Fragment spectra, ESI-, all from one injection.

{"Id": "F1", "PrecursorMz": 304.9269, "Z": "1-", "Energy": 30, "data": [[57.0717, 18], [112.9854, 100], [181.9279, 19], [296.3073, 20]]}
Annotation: Likely inorganic or metal-containing ion. Confidence 0.65. Eluted at 55 s.

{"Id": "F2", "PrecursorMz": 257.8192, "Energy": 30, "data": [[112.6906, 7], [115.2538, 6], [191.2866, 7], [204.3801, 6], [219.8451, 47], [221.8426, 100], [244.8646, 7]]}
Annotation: Likely inorganic or metal-containing ion. This scan alone may not settle the call. Confidence 0.78. Eluted at 48 s.

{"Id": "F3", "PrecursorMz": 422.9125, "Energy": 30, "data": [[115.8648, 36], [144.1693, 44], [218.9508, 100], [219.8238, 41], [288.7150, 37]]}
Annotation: Likely inorganic or metal-containing ion. Confidence 0.65. Eluted at 77 s.

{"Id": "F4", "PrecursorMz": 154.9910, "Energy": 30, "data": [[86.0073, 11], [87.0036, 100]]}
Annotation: Tentative composition C7H4ClO2-. Some main peaks are unassigned, so the spectrum may be mixed. Eluted at 52 s.

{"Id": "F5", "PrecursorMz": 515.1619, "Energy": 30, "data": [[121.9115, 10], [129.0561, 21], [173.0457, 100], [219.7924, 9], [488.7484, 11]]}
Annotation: Formula candidates: C19H31O16-, score 0.51. Under C19H31O16-: assigned ions: 173.0457 C7H9O5-, 129.0561 C6H9O3-. Eluted at 50 s.

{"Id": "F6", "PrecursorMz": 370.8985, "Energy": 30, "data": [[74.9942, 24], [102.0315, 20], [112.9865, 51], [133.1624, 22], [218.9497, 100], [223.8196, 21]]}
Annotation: Likely inorganic or metal-containing ion. Confidence 0.65. Eluted at 56 s.

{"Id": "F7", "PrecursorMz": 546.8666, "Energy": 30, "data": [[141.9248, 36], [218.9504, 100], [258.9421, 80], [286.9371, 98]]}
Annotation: Likely inorganic or metal-containing ion. Confidence 0.65. Eluted at 57 s.

{"Id": "F8", "PrecursorMz": 241.0331, "Energy": 30, "data": [[81.4115, 12], [100.0900, 12], [110.7941, 14], [129.0555, 63, "C6H9O3- loss of C2HNaO4"], [173.0458, 100, "C7H9O5- loss of CHNaO2"]]}
Annotation: Ion C8H10NaO7-, likely [M-H+HCOONa]- of C7H10O5; structure open. Another ion of the same compound would help confirm this. Confidence 0.70. Eluted at 55 s.

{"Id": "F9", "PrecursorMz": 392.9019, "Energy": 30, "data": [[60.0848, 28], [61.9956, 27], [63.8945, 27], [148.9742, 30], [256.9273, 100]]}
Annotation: Likely inorganic or metal-containing ion. Confidence 0.65. Eluted at 64 s.

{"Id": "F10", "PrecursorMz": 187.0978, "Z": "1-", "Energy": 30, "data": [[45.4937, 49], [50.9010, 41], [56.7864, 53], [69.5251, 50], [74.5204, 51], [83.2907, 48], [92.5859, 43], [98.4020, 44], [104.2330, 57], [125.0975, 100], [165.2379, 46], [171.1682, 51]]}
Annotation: Ion C9H15O4-, likely [M-H]- of C9H16O4; structure open. Some main peaks are unassigned, so the spectrum may be mixed. The spectrum may be mixed. Eluted at 62 s.

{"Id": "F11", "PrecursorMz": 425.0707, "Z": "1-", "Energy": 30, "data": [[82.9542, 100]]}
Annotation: Likely inorganic or metal-containing ion. Confidence 0.65. Eluted at 48 s.

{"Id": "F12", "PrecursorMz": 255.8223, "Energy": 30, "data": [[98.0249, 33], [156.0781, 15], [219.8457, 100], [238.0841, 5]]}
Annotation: Mass differences fit HCl to 219.8457. The spectrum may be mixed. Eluted at 48 s.

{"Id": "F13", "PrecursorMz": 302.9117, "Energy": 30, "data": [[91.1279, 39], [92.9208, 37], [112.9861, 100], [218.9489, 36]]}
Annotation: Likely inorganic or metal-containing ion. Confidence 0.65. Eluted at 57 s.

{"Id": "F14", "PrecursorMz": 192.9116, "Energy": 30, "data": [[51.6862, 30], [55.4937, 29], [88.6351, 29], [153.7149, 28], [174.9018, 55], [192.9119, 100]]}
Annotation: Likely inorganic or metal-containing ion. This scan alone may not settle the call. Confidence 0.78. Eluted at 62 s.

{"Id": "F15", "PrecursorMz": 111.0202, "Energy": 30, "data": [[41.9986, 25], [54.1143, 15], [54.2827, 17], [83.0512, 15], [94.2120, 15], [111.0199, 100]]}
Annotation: Composition C4H3N2O2-; not identified further. This scan alone may not settle the call. Eluted at 68 s.

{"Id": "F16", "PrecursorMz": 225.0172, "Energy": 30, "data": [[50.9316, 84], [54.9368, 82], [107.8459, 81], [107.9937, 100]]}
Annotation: Likely inorganic or metal-containing ion. Confidence 0.65. Eluted at 70 s.

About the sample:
Instrument: Thermo Orbitrap Exploris 120
Group: psychrophile
Strain: isolate B61
Method: negative ion mode
Treatment: psychrophilic isolate inoculated, 6.5 C for 10 days
Material: sterilized milk culture
Sample: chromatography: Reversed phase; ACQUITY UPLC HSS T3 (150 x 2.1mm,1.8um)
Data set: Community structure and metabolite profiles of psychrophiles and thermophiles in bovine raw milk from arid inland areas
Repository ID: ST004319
